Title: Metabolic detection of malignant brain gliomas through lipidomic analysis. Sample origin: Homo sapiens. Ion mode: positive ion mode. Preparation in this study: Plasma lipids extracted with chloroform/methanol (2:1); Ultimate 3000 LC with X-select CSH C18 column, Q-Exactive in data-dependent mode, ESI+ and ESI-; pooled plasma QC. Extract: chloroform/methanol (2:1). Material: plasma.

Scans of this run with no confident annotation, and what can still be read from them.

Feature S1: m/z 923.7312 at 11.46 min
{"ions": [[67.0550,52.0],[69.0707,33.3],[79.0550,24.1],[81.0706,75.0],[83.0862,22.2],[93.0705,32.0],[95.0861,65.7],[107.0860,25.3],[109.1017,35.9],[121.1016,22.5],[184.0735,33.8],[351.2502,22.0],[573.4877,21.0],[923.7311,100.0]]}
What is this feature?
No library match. Formula: undetermined. Fragments with one fitting formula: 121.1016 C9H13+, 109.1017 C8H13+, 107.0860 C8H11+, 95.0861 C7H11+, 93.0705 C7H9+, 83.0862 C6H11+, 81.0706 C6H9+, 79.0550 C6H7+, 69.0707 C5H9+, 67.0550 C5H7+.

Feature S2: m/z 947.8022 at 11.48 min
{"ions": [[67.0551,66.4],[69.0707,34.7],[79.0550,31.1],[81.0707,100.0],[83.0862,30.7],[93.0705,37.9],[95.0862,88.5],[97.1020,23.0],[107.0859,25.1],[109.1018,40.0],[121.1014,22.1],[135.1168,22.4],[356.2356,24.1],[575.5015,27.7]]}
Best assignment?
Best ion formula, uncertain: C57H107N2O8+. This ion alone may not settle the call.
Peak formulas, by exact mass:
  m/z 67.0551 C5H7+
  m/z 69.0707 C5H9+
  m/z 79.0550 C6H7+
  m/z 81.0707 C6H9+
  m/z 83.0862 C6H11+
  m/z 93.0705 C7H9+
  m/z 95.0862 C7H11+
  m/z 97.1020 C7H13+
  m/z 107.0859 C8H11+
  m/z 109.1018 C8H13+
  m/z 121.1014 C9H13+
  m/z 135.1168 C10H15+
  m/z 356.2356 C23H32O3+•
  m/z 575.5015 C32H67N2O6+

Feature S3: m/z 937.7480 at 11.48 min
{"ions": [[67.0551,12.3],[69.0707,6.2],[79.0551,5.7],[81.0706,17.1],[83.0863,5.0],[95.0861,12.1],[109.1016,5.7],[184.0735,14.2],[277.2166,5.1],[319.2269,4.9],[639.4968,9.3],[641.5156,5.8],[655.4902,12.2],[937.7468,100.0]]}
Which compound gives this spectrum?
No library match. Formula: undetermined. Fragments with one fitting formula: 109.1016 C8H13+, 95.0861 C7H11+, 83.0863 C6H11+, 81.0706 C6H9+, 79.0551 C6H7+, 69.0707 C5H9+, 67.0551 C5H7+.

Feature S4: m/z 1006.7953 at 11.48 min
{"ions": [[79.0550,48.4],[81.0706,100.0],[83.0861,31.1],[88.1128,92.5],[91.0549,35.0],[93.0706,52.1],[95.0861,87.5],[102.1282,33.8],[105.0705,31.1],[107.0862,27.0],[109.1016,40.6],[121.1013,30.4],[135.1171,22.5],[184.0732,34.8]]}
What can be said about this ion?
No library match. Formula: undetermined. Fragments with one fitting formula: 135.1171 C10H15+, 121.1013 C9H13+, 109.1016 C8H13+, 107.0862 C8H11+, 105.0705 C8H9+, 102.1282 C6H16N+, 95.0861 C7H11+, 93.0706 C7H9+, 91.0549 C7H7+, 88.1128 C5H14N+, 83.0861 C6H11+, 81.0706 C6H9+, 79.0550 C6H7+. Possible markers: 91.0549 (benzyl or tropylium).

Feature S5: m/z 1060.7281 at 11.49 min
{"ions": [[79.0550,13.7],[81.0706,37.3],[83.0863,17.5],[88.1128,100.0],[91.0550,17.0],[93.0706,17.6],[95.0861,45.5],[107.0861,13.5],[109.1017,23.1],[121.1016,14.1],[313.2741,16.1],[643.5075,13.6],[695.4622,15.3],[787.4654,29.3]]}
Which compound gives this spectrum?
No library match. Formula: undetermined. Fragments with one fitting formula: 121.1016 C9H13+, 109.1017 C8H13+, 107.0861 C8H11+, 95.0861 C7H11+, 93.0706 C7H9+, 91.0550 C7H7+, 88.1128 C5H14N+, 83.0863 C6H11+, 81.0706 C6H9+, 79.0550 C6H7+. Possible markers: 91.0550 (benzyl or tropylium).

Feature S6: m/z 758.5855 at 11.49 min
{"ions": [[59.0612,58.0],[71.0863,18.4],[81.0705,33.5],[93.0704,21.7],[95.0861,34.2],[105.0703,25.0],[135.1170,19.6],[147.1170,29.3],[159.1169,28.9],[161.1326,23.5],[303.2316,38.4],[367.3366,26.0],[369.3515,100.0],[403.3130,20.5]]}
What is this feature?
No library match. Formula: undetermined. Fragments with one fitting formula: 161.1326 C12H17+, 159.1169 C12H15+, 147.1170 C11H15+, 135.1170 C10H15+, 105.0703 C8H9+, 95.0861 C7H11+, 93.0704 C7H9+, 81.0705 C6H9+, 71.0863 C5H11+, 59.0612 C2H7N2+.

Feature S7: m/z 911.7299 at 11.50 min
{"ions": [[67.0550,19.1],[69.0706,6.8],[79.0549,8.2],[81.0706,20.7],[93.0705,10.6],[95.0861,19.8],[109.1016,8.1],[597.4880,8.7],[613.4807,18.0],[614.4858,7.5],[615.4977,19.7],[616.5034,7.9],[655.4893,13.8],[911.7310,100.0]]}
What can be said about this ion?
Best ion formula, uncertain: C55H100NaO8+.
Peak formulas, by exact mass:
  m/z 67.0550 C5H7+
  m/z 69.0706 C5H9+
  m/z 79.0549 C6H7+
  m/z 81.0706 C6H9+
  m/z 93.0705 C7H9+
  m/z 95.0861 C7H11+
  m/z 109.1016 C8H13+
  m/z 613.4807 C37H66NaO5+
  m/z 655.4893 C39H68NaO6+
  m/z 911.7310 C55H100NaO8+ (precursor)

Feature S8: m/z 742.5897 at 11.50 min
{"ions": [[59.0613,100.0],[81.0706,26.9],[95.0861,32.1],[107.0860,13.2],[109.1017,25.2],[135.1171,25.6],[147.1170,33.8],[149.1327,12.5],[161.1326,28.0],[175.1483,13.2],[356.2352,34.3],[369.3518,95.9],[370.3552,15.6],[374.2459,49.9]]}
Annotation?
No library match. Formula: undetermined. Fragments with one fitting formula: 161.1326 C12H17+, 149.1327 C11H17+, 147.1170 C11H15+, 135.1171 C10H15+, 109.1017 C8H13+, 107.0860 C8H11+, 95.0861 C7H11+, 81.0706 C6H9+, 59.0613 C2H7N2+.
